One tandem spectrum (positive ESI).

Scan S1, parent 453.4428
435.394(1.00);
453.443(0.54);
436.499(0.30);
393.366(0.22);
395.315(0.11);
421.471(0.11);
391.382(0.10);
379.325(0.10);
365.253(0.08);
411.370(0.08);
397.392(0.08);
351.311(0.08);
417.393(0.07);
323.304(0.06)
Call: Best ion formula, uncertain: C28H57N2O2+. A better scan would help confirm this. Much of the strong signal is not assigned to this ion. Observed at 29.8 min.

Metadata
Source: Homo sapiens
Acquired on: LTQ Orbitrap Velos
Method: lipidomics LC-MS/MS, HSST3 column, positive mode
Material: primary lung fibroblasts
Treatment: mock infection (control)
Time: 12 h
Dataset: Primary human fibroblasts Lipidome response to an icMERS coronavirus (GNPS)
